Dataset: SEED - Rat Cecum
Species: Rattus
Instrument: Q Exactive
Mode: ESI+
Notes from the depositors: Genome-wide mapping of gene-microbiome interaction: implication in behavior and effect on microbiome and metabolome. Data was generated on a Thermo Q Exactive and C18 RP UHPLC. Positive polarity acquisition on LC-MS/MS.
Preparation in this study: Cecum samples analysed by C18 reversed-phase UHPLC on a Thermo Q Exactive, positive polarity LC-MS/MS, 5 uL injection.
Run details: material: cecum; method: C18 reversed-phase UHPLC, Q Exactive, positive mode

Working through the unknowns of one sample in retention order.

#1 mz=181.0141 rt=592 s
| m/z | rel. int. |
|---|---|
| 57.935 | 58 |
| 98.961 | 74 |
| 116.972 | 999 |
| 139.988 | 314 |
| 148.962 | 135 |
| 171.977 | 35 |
Likely inorganic or metal-containing ion.

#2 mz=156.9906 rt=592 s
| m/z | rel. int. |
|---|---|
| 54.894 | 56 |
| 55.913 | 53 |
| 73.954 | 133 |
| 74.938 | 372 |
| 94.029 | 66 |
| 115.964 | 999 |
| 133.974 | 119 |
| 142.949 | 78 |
Likely inorganic or metal-containing ion.

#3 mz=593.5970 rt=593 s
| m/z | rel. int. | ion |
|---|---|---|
| 309.325 | 317 | C20H41N2+ |
| 310.309 | 999 | C20H40NO+ |
| 311.312 | 113 |  |
| 327.336 | 205 | C20H43N2O+ |
[M+H]+ of C38H76N2O2; probably CCCCCCCCCCCCCCCCCC(=O)NCCNC(=O)CCCCCCCCCCCCCCCCC or a near isomer. Likely class: Fatty Acyls.
Chance of each structure for C38H76N2O2 [M+H]+: CCCCCCCCCCCCCCCCCC(=O)NCCNC(=O)CCCCCCCCCCCCCCCCC 75% | none of these 25%

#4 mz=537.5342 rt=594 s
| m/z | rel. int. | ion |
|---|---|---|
| 54.937 | 42 |  |
| 131.834 | 50 |  |
| 247.148 | 55 |  |
| 265.726 | 62 |  |
| 281.295 | 325 | C18H37N2+ |
| 282.278 | 999 | C18H36NO+ |
| 283.284 | 88 |  |
| 299.306 | 100 | C18H39N2O+ |
| 446.440 | 54 |  |
| 479.424 | 62 |  |
Tentatively N-[2-(hexadecanoylamino)ethyl]hexadecanamide, CCCCCCCCCCCCCCCC(=O)NCCNC(=O)CCCCCCCCCCCCCCC or a related isomer (C34H68N2O2, [M+H]+). Likely class: Fatty Acyls.
Chance of each structure for C34H68N2O2 [M+H]+: N-[2-(hexadecanoylamino)ethyl]hexadecanamide, CCCCCCCCCCCCCCCC(=O)NCCNC(=O)CCCCCCCCCCCCCCC 66% | none of these 34%

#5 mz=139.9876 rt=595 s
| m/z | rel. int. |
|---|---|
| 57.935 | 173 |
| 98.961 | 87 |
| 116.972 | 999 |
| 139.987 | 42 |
Likely inorganic or metal-containing ion.

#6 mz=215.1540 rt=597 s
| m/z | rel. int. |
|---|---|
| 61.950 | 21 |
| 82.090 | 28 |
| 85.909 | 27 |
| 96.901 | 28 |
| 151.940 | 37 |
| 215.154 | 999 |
Ion formula probably C14H19N2+. This scan alone may not settle the call.

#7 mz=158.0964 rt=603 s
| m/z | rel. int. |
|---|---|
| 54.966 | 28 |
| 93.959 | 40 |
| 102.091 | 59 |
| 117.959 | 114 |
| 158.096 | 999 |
Likely inorganic or metal-containing ion. This scan alone may not settle the call.

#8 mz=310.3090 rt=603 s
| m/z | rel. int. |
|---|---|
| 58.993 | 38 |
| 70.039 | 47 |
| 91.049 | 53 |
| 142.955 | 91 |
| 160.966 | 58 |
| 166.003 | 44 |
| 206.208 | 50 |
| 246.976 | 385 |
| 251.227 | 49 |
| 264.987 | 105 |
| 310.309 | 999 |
Ion formula C20H40NO+; adduct and structure open. May be an in-source fragment.

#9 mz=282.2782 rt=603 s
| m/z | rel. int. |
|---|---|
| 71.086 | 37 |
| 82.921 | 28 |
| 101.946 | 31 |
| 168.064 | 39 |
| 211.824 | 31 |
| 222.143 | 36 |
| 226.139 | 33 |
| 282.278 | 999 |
Ion formula probably C18H36NO+. May be an in-source fragment.

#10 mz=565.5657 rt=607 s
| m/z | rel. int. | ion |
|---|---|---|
| 281.294 | 321 | C18H37N2+ |
| 282.278 | 999 | C18H36NO+ |
| 283.282 | 108 |  |
| 299.305 | 248 | C18H39N2O+ |
| 309.325 | 321 | C20H41N2+ |
| 310.309 | 995 | C20H40NO+ |
| 311.313 | 109 |  |
| 327.336 | 223 | C20H43N2O+ |
| 565.565 | 69 | precursor |
[M+H]+ of C36H72N2O2; probably N-[2-(hexadecanoylamino)ethyl]octadecanamide, CCCCCCCCCCCCCCCCCC(=O)NCCNC(=O)CCCCCCCCCCCCCCC or a near isomer. Likely class: Fatty Acyls.
Chance of each structure for C36H72N2O2 [M+H]+: N-[2-(hexadecanoylamino)ethyl]octadecanamide, CCCCCCCCCCCCCCCCCC(=O)NCCNC(=O)CCCCCCCCCCCCCCC 73% | none of these 27%

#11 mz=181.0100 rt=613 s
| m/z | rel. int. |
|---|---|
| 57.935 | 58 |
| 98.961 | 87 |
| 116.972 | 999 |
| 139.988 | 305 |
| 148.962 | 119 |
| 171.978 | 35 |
Likely inorganic or metal-containing ion.

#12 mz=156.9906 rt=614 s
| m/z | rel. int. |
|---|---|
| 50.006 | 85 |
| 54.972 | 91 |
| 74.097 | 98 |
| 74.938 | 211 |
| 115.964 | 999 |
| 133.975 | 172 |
Likely inorganic or metal-containing ion.

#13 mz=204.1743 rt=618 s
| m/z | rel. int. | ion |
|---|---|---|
| 63.994 | 18 |  |
| 113.963 | 32 |  |
| 134.097 | 30 | C9H12N+ (C5H10 lost) |
| 148.112 | 27 | C10H14N+ (C4H8 lost) |
| 162.127 | 25 | C11H16N+ (C3H6 lost) |
| 166.078 | 19 |  |
| 204.174 | 999 | precursor |
Ion formula probably C14H22N+.

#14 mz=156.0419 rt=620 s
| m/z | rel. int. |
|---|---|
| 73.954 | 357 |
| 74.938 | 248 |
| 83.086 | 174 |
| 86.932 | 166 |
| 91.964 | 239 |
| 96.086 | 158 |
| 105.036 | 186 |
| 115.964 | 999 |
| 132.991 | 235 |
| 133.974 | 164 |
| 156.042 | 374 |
Likely inorganic or metal-containing ion.

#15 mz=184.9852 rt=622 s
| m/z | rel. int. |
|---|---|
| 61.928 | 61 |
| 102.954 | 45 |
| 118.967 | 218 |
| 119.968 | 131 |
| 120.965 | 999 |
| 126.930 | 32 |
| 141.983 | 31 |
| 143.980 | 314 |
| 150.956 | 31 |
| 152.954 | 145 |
Likely inorganic or metal-containing ion.
